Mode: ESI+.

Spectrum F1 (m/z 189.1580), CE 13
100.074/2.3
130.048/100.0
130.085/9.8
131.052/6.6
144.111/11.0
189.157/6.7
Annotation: Tentative composition C9H21N2O2+. A better scan would help confirm this. Some main peaks are unassigned, so the spectrum may be mixed. Eluted at 7.3 min.

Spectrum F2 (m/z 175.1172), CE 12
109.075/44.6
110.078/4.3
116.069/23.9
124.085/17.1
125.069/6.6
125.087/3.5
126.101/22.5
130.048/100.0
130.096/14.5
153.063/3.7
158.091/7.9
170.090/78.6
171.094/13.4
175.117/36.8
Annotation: The ion is C6H15N4O2+. Eluted at 7.4 min.

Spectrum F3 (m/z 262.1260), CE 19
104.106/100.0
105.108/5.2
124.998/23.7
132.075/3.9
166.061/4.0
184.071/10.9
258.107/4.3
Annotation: C11H20NO6+; most likely C11H21NO7 as [M+H-H2O]+. No structure assigned. Another ion of the same compound would help confirm this. Eluted at 7.4 min.
Peak assignments: 104.106: C5H14NO+; 184.071: C9H12O4+•

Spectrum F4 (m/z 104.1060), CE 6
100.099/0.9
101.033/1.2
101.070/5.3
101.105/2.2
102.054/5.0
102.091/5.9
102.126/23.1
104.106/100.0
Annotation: Tentative composition C5H14NO+. Possibly formed in the source. Eluted at 7.4 min.

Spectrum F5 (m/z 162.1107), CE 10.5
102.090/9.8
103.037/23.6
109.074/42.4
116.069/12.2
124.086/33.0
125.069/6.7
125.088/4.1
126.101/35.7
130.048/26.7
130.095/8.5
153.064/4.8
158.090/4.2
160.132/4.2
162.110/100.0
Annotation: Tentative composition C7H16NO3+. A better scan would help confirm this. Eluted at 7.4 min.

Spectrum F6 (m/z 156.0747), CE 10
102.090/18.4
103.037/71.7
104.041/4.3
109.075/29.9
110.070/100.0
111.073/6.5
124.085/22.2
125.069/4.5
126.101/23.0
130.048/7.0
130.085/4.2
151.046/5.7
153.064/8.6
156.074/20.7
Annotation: Likely histidine, NC(Cc1c[nH]cn1)C(=O)O (C6H9N3O2, [M+H]+). Eluted at 7.4 min.
Ranked candidates for C6H9N3O2 [M+H]+: histidine, NC(Cc1c[nH]cn1)C(=O)O, p=0.77; not listed, p=0.23
Peak assignments: 110.070: C5H8N3+ histidine immonium

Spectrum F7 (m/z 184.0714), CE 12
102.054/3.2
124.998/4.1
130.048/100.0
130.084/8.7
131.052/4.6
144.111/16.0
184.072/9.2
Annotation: The ion is C5H15NO4P+. A better scan would help confirm this. Eluted at 7.4 min.

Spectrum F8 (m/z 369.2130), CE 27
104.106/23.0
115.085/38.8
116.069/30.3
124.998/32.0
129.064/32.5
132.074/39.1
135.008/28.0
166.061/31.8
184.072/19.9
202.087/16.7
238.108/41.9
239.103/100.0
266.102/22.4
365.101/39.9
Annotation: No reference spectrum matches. No formula scored well. Small ions: 116.069 C5H10NO2+, 115.085 C5H11N2O+, 104.106 C5H14NO+. Often a marker: 104.106 (choline); isomers are possible. Eluted at 7.5 min.

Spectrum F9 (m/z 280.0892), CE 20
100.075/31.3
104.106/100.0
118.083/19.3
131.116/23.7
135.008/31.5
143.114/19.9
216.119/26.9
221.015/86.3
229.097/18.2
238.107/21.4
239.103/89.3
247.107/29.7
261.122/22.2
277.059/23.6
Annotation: [M+Na]+ of C8H20NO6P; best candidate, uncertain: Glycero-3-phosphocholine, C[N+](C)(C)CCOP(=O)([O-])OCC(O)CO. Eluted at 7.5 min.

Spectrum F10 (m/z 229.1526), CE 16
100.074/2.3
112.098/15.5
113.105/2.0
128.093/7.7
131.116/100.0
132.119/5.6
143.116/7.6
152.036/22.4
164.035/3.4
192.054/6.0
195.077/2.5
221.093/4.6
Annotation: Tentative composition C11H21N2O3+. Eluted at 7.5 min.
Peak assignments: 131.116: C6H15N2O+ (loss of C5H6O2); 143.116: C7H15N2O+ (loss of C4H6O2)

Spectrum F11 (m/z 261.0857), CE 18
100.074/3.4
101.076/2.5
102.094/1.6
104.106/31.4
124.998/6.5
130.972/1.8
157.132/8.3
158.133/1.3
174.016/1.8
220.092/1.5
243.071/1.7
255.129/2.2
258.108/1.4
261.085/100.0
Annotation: [M+Na]+ of C8H18N2O4S; a weak lead is 4-(2-Hydroxyethyl)-1-piperazineethanesulfonic acid, O=S(=O)(O)CCN1CCN(CCO)CC1 or something close to it. Another ion of the same compound would help confirm this. Eluted at 7.5 min.
Peak assignments: 100.074: C5H10NO+; 104.106: C5H14NO+; 157.132: C8H17N2O+; 261.085: precursor

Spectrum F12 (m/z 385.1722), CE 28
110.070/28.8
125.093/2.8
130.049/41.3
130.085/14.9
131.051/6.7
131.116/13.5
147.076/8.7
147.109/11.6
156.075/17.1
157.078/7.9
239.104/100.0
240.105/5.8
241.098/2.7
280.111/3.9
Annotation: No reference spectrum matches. No formula scored well. Small ions: 156.075 C6H10N3O2+, 130.085 C6H12NO2+, 130.049 C5H8NO3+, 110.070 C5H8N3+. Often a marker: 110.070 (histidine immonium); isomers are possible. Eluted at 7.5 min.

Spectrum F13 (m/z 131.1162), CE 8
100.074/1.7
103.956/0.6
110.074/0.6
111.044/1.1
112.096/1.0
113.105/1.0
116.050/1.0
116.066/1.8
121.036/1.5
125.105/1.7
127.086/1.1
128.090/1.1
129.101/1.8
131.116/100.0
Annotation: The ion is C6H15N2O+. Possibly formed in the source. Eluted at 7.7 min.

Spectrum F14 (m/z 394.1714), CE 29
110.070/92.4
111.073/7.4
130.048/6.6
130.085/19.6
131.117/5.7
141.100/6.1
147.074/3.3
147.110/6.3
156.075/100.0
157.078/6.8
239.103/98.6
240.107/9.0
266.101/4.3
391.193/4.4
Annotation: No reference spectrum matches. No formula scored well. Small ions: 156.075 C6H10N3O2+, 110.070 C5H8N3+. Often a marker: 110.070 (histidine immonium); isomers are possible. Eluted at 7.7 min.

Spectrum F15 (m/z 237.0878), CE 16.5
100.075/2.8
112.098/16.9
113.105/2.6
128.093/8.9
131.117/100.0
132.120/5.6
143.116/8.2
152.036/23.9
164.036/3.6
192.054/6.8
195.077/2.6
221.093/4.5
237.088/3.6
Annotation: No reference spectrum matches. Ranked ion formulas (unconfirmed): C8H17N2O4S+ 0.28. Eluted at 7.7 min.

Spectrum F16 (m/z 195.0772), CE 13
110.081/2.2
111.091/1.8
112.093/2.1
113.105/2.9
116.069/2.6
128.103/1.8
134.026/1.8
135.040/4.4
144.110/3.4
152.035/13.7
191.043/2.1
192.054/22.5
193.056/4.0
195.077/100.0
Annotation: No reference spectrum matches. No formula scored well. Small ions: 116.069 C5H10NO2+, 113.105 C6H13N2+. Eluted at 7.7 min.

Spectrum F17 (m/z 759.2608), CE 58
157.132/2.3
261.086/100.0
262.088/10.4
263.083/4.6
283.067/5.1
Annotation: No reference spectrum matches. No formula scored well. Eluted at 7.8 min.

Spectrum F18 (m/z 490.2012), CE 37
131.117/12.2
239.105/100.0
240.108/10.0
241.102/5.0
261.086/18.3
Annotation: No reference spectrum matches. No formula scored well. Eluted at 7.8 min.

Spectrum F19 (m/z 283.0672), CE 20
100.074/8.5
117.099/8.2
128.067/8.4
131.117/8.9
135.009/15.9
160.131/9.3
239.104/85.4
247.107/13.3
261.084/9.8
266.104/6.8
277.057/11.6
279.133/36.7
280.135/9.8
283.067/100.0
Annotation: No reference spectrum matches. No formula scored well. Small ions: 131.117 C6H15N2O+. Eluted at 7.8 min.

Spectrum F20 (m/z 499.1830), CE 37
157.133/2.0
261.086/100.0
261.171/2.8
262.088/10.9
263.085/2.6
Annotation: Tentative composition C16H36N4NaO8S2+. Eluted at 7.9 min.

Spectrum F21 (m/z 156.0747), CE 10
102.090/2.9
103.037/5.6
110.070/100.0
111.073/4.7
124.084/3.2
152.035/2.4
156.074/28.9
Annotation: Likely histidine, NC(Cc1c[nH]cn1)C(=O)O (C6H9N3O2, [M+H]+). Eluted at 7.9 min.
Ranked candidates for C6H9N3O2 [M+H]+: histidine, NC(Cc1c[nH]cn1)C(=O)O, p=0.81; not listed, p=0.19
Peak assignments: 110.070: C5H8N3+ histidine immonium; 156.074: precursor

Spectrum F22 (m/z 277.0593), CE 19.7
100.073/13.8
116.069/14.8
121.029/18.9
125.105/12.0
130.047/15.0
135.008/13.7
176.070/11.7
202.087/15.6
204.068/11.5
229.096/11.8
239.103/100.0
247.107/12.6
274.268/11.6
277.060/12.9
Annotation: Tentative composition C8H18KN2O4S+. Another ion of the same compound would help confirm this. Some main peaks are unassigned, so the spectrum may be mixed. Eluted at 7.9 min.

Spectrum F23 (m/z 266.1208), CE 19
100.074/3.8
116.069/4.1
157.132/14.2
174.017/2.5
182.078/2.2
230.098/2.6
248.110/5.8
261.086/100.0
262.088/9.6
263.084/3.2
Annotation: Tentative composition C10H20NO7+. A better scan would help confirm this. Some main peaks are unassigned, so the spectrum may be mixed. Eluted at 7.9 min.

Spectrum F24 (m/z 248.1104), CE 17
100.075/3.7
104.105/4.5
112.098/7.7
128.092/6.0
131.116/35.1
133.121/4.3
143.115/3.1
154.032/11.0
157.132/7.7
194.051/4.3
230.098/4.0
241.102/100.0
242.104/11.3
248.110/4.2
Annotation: Tentative composition C10H18NO6+. A better scan would help confirm this. Some main peaks are unassigned, so the spectrum may be mixed. Eluted at 7.9 min.

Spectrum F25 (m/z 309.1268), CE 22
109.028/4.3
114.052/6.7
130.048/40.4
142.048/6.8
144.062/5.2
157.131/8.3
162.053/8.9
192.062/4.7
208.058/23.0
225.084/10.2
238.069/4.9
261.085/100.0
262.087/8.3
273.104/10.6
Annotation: The ion is C11H21N2O8+. Eluted at 7.9 min.

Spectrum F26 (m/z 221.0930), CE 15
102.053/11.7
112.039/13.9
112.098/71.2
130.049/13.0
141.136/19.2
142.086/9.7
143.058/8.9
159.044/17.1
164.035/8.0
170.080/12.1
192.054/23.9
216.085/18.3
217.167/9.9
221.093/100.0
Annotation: Tentative composition C8H17N2O3S+. A better scan would help confirm this. Eluted at 7.9 min.
Peak assignments: 112.039: C5H6NO2+; 130.049: C5H8NO3+ (loss of C3H9NS); 142.086: C7H12NO2+ (loss of CH5NOS); 164.035: C5H10NO3S+ (loss of C3H7N); 170.080: C8H12NO3+ (loss of H5NS); 221.093: precursor

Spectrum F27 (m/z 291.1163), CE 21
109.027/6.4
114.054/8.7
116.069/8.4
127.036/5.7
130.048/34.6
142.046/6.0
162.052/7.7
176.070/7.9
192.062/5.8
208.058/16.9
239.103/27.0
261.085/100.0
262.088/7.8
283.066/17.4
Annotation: The ion is C11H19N2O7+. Another ion of the same compound would help confirm this. Eluted at 7.9 min.

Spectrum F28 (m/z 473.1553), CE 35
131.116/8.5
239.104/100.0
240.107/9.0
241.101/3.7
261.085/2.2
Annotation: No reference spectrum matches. Ranked ion formulas (unconfirmed): C16H29N2O14+ 0.21; C20H29N2O9S+ 0.18. Eluted at 7.9 min.

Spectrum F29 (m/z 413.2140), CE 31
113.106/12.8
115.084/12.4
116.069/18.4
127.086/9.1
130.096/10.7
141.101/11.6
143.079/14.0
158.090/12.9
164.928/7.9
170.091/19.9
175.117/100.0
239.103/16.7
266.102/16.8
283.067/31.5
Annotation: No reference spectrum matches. No formula scored well. Small ions: 130.096 C5H12N3O+, 127.086 C6H11N2O+, 116.069 C5H10NO2+, 113.106 C6H13N2+. Eluted at 7.9 min.

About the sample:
Organism: Homo sapiens
Instrument: Agilent 6550 QTOF
Method: HILIC positive mode
Material: follicular fluid
Run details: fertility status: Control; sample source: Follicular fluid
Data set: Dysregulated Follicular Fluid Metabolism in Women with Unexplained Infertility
